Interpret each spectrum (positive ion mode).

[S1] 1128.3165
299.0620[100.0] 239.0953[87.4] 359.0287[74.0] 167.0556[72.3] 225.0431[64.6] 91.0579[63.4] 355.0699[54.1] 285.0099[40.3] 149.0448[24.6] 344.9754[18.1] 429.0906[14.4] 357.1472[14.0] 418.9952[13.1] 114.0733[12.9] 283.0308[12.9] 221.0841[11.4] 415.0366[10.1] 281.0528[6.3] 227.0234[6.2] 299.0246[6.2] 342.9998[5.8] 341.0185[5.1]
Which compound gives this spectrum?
Reads as siloxane background ion. RT = 727 s

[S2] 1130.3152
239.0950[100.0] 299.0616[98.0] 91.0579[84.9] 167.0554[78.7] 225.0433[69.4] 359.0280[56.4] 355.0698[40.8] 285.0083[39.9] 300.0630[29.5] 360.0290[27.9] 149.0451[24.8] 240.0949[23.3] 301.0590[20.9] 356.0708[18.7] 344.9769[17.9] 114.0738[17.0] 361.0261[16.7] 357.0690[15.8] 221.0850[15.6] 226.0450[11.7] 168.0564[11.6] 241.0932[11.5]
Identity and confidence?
Reads as siloxane background ion. RT = 738 s

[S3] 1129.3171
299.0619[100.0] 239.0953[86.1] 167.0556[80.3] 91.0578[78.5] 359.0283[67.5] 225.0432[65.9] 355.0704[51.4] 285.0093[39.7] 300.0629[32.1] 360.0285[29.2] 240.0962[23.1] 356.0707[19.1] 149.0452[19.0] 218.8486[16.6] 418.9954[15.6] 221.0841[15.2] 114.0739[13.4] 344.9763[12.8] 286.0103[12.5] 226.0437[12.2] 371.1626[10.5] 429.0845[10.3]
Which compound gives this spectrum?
Reads as siloxane background ion. RT = 821 s

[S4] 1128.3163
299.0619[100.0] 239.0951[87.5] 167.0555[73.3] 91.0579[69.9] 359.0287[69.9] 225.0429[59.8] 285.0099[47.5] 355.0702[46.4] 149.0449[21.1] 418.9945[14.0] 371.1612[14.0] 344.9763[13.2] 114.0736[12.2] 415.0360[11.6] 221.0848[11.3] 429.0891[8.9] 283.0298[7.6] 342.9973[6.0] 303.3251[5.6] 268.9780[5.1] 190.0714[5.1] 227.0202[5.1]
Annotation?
Reads as siloxane background ion. RT = 783 s

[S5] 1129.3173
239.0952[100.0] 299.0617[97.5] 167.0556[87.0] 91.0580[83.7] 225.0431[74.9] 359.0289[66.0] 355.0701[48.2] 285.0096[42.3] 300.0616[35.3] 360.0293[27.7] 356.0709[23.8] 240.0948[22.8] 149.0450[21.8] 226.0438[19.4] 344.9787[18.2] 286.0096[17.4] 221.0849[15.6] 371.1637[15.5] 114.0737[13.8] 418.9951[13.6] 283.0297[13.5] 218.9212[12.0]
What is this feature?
Reads as siloxane background ion. RT = 789 s

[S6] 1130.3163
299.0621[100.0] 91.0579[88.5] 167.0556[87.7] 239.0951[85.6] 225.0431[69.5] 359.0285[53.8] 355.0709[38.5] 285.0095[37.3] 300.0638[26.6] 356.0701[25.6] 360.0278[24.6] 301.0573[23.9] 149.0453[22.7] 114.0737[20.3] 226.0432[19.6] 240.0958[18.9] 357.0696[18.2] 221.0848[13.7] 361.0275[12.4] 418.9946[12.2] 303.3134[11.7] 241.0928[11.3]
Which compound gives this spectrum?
Reads as siloxane background ion. RT = 806 s

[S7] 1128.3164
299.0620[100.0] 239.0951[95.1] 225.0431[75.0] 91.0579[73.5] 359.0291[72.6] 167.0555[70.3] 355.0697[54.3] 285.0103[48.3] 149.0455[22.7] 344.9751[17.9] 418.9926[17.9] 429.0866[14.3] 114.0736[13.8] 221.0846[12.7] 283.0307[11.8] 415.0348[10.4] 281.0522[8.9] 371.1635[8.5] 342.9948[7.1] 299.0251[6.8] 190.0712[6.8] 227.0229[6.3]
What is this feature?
Reads as siloxane background ion. RT = 810 s

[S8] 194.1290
194.1291[100.0](C10H16N3O+ precursor) 112.0763[33.3](C6H10NO+ loss of C4H6N2) 71.0497[13.5](C4H7O+) 84.0813[9.3](C5H10N+) 152.9295[7.5] 82.0659[5.5](C5H8N+) 153.1026[5.5](C8H13N2O+ loss of C2H3N) 55.0548[5.0](C4H7+) 149.0599[3.6] 98.9128[3.2]
Which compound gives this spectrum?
Likely formula C10H15N3O ([M+H]+, ion C10H16N3O+). RT = 949 s

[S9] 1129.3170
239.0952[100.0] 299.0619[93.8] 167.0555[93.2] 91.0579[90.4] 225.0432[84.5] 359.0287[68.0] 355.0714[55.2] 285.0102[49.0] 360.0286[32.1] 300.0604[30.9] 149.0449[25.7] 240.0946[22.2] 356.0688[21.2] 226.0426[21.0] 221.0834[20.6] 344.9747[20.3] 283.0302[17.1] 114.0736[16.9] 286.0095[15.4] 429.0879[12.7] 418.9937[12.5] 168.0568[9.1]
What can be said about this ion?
Reads as siloxane background ion. RT = 764 s

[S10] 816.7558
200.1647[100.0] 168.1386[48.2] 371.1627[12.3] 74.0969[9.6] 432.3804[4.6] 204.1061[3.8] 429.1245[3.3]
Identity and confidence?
Small ions: 168.1386 C10H18NO+, 74.0969 C4H12N+. RT = 794 s

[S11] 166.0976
124.0871[100.0](C6H10N3+ loss of C2H2O) 142.9669[42.4] 166.0970[23.1](C8H12N3O+ precursor) 115.9643[13.9] 116.9721[5.7] 133.9748[4.7] 83.9306[4.6] 107.0608[4.4](C6H7N2+ loss of C2H5NO) 148.0869[4.4](C8H10N3+ loss of H2O) 125.0716[4.3](C6H9N2O+ loss of C2H3N) 83.0614[3.6]
Identity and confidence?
Likely formula C8H11N3O ([M+H]+, ion C8H12N3O+). RT = 842 s.
Structure candidates for C8H11N3O [M+H]+, most likely first: N-(2,5-dimethylpyrimidin-4-yl)acetamide, CC(=O)Nc1nc(C)ncc1C (in silico) (8%); N-(4,6-dimethylpyrimidin-2-yl)acetamide, CC(=O)Nc1nc(C)cc(C)n1 (4%); other (88%)

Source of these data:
Source given for the study: environmental samples
MS platform: Q Exactive HF
Preparation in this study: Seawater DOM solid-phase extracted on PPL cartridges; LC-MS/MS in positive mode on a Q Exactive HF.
Sample: setting: incubation experiment E2; extract: PPL solid-phase extraction; method: LC-MS/MS positive mode, Q Exactive HF; material: seawater dissolved organic matter
Data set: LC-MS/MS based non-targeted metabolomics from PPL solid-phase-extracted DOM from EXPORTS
